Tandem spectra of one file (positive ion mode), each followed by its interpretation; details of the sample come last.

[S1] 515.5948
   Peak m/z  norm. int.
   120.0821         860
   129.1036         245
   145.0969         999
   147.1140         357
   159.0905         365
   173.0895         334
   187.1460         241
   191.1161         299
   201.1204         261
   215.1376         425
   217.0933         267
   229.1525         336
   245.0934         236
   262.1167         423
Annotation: By mass alone: 145.0969 C6H13N2O2+. It comes off at 3.6 min.

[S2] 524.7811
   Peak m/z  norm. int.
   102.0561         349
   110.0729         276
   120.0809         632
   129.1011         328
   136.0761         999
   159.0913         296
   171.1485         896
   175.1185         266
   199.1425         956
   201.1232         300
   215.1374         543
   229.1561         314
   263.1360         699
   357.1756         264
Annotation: By mass alone: 159.0913 C10H11N2+, 136.0761 C8H10NO+, 120.0809 C8H10N+. It comes off at 3.6 min.

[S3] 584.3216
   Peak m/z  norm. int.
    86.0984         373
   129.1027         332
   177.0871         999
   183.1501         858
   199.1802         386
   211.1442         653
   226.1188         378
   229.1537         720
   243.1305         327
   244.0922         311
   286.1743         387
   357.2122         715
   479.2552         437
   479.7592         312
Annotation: By mass alone: 129.1027 C6H13N2O+. It comes off at 3.6 min.

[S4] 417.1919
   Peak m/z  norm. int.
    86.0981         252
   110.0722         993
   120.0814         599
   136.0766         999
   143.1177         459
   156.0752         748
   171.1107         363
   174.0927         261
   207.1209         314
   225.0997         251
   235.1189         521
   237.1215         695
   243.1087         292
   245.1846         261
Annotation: By mass alone: 136.0766 C8H10NO+, 120.0814 C8H10N+. It comes off at 3.6 min.

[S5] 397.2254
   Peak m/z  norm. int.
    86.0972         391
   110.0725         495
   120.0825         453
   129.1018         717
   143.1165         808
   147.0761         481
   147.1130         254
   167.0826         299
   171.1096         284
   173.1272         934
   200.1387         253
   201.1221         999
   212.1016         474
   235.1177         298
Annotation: By mass alone: 147.0761 C5H11N2O3+, 86.0972 C5H12N+. It comes off at 3.6 min.

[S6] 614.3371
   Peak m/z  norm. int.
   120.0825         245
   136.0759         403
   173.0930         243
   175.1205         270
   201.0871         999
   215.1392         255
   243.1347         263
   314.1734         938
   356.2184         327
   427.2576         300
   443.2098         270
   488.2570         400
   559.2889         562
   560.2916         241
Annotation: By mass alone: 136.0759 C8H10NO+. It comes off at 3.6 min.

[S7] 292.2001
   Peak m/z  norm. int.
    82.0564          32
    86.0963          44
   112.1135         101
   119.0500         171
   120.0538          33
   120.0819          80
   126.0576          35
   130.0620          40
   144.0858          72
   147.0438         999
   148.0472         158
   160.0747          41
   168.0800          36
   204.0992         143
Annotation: Ranked ion formulas (unconfirmed): C16H26N3O2+, score 0.10. It comes off at 3.6 min.

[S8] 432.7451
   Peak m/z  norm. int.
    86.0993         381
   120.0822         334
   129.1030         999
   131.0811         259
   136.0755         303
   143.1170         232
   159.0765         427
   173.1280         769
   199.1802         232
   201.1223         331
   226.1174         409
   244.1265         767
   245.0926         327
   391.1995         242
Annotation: By mass alone: 131.0811 C5H11N2O2+, 129.1030 C6H13N2O+. It comes off at 3.6 min.

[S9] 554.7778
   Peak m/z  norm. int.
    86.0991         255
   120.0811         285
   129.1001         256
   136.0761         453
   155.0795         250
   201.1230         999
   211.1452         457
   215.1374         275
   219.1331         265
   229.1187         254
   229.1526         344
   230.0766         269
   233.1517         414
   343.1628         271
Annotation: By mass alone: 136.0761 C8H10NO+, 120.0811 C8H10N+. It comes off at 3.6 min.

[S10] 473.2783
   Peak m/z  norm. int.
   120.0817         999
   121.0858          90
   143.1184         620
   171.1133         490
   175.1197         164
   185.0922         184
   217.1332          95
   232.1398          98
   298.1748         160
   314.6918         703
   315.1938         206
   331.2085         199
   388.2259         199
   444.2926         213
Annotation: By mass alone: 143.1184 C7H15N2O+, 120.0817 C8H10N+. It comes off at 3.7 min.

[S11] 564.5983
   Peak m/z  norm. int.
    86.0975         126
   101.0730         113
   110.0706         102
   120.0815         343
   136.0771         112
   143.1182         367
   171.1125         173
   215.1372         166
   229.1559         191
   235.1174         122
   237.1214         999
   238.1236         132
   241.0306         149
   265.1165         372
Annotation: By mass alone: 143.1182 C7H15N2O+, 120.0815 C8H10N+, 110.0706 C5H8N3+. It comes off at 3.7 min.

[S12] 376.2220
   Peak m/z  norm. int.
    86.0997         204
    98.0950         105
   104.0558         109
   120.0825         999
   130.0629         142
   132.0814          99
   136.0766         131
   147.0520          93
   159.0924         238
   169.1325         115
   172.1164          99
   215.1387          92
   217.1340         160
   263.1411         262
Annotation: Tentative composition C20H30N3O4+. Some main peaks are unassigned, so the spectrum may be mixed. It comes off at 3.7 min.

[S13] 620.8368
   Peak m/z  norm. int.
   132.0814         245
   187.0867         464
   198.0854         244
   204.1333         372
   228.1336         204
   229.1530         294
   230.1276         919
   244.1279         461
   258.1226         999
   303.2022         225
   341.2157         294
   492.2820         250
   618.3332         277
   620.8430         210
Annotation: By mass alone: 132.0814 C9H10N+. It comes off at 3.7 min.

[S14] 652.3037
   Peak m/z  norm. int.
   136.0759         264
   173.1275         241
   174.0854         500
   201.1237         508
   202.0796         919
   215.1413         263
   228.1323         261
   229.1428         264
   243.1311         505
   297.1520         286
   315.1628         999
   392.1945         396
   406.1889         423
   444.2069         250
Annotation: By mass alone: 136.0759 C8H10NO+. It comes off at 3.7 min.

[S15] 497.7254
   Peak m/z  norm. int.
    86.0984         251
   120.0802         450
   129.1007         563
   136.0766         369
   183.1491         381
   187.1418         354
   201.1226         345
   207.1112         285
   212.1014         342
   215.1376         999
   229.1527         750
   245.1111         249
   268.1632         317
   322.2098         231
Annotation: By mass alone: 136.0766 C8H10NO+, 120.0802 C8H10N+. It comes off at 3.7 min.

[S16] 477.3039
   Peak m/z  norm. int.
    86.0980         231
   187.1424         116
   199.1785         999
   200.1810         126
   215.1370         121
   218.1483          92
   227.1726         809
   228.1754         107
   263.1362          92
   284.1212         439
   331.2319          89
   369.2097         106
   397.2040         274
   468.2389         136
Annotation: Not annotated. It comes off at 3.7 min.

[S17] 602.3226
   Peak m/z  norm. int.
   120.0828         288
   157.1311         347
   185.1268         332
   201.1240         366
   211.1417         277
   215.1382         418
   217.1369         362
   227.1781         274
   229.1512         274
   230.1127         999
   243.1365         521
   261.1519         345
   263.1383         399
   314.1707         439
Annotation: Not annotated. It comes off at 3.8 min.

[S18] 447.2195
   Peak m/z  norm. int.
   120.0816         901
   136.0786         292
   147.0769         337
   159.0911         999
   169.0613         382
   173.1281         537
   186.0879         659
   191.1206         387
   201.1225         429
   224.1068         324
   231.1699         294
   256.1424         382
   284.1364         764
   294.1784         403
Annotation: By mass alone: 159.0911 C10H11N2+, 120.0816 C8H10N+. It comes off at 3.8 min.

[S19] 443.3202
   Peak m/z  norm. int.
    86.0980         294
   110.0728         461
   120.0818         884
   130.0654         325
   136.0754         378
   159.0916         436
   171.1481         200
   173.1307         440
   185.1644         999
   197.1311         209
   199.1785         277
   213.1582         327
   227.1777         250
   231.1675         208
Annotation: By mass alone: 159.0916 C10H11N2+, 130.0654 C9H8N+, 120.0818 C8H10N+. It comes off at 3.8 min.

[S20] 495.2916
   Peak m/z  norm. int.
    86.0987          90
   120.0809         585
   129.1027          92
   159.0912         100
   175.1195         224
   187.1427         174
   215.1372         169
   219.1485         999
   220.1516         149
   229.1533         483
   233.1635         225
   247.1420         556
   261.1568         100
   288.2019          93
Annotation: By mass alone: 159.0912 C10H11N2+, 129.1027 C6H13N2O+, 120.0809 C8H10N+. It comes off at 3.8 min.

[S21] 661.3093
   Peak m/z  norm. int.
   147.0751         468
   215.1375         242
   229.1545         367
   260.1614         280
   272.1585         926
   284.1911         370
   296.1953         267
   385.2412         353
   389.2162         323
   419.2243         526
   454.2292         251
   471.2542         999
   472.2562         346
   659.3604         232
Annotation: Unassigned. It comes off at 3.8 min.

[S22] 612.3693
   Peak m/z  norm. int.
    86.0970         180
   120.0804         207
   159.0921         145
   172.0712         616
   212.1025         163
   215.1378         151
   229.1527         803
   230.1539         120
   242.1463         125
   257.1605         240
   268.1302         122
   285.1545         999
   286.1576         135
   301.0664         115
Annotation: Likely formula C28H49N7O8 ([M+H]+, ion C28H50N7O8+). Estimated probability 0.89. It comes off at 3.8 min.
Assigned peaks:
  86.0970 C5H12N+
  120.0804 C8H10N+
  159.0921 C10H11N2+
  172.0712 C6H10N3O3+
  212.1025 C9H14N3O3+
  242.1463 C6H20N5O5+
  257.1605 C11H21N4O3+

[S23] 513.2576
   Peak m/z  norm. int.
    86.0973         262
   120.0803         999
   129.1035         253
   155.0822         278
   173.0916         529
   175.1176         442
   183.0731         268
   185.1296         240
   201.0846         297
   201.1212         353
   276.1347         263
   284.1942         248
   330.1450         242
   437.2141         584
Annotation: By mass alone: 173.0916 C7H13N2O3+, 120.0803 C8H10N+, 86.0973 C5H12N+. It comes off at 3.8 min.

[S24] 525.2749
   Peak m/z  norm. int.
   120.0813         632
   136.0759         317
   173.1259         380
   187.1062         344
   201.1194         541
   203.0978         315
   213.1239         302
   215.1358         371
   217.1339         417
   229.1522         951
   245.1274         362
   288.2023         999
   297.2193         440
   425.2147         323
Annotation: By mass alone: 136.0759 C8H10NO+, 120.0813 C8H10N+. It comes off at 3.8 min.

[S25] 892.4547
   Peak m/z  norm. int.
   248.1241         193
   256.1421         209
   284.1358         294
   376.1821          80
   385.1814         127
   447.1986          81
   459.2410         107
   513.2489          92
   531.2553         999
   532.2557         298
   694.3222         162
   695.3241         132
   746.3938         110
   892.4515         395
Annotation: Likely formula C44H61N9O11 ([M+H]+, ion C44H62N9O11+). Estimated probability 0.76. It comes off at 3.8 min.
Ranked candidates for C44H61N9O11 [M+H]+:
  43% CC(C)C(N)C(=O)NC(C(=O)NC(Cc1ccc(O)cc1)C(=O)N1CCCC1C(=O)NC(Cc1c[nH]c2ccccc12)C(=O)NC(C(=O)NC(CCC(N)=O)C(=O)O)C(C)O)C(C)C
  4% CC(C)C(N)C(=O)NC(C(=O)NC(Cc1ccc(O)cc1)C(=O)N1CCCC1C(=O)NC(Cc1c[nH]c2ccccc12)C(=O)NC(C(=O)NC(CCC(=O)O)C(N)=O)C(C)O)C(C)C (in silico)
  53% not listed

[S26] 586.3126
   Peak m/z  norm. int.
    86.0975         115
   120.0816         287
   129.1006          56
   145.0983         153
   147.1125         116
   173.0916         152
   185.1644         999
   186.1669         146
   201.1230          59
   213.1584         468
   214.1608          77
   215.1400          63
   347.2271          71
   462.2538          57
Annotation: By mass alone: 173.0916 C7H13N2O3+, 147.1125 C6H15N2O2+, 120.0816 C8H10N+. It comes off at 3.8 min.

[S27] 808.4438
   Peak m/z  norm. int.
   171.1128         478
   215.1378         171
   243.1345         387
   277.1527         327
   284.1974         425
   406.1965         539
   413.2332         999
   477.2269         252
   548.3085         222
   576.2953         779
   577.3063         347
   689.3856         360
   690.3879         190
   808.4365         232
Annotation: Tentative composition C38H62N7O12+. Estimated probability 0.54. It comes off at 3.9 min.
Assigned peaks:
  171.1128 C8H15N2O2+
  284.1974 C14H26N3O3+
  576.2953 C23H42N7O10+
  577.3063 C25H45N4O11+
  689.3856 C34H53N6O9+
  808.4365 precursor

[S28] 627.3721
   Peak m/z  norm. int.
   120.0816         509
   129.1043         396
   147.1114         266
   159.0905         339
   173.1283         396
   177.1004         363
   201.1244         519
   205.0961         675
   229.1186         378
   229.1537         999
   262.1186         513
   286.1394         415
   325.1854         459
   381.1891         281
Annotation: By mass alone: 120.0816 C8H10N+. It comes off at 3.9 min.

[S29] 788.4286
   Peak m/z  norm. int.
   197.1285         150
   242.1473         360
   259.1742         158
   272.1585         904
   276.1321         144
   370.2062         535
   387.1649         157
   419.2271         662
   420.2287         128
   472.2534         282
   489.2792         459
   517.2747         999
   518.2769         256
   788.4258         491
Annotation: Tentative composition C37H58N9O10+. Estimated probability 0.53. It comes off at 3.9 min.
Assigned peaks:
  197.1285 C10H17N2O2+
  276.1321 C10H14N9O+
  788.4258 precursor

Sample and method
Organism: Mus musculus
Instrument: maXis 4G
Material: ileum
Extract: methanol-water (7:3)
Treatment: glycocholic acid gavage
Study: Bile acids gavage experiment
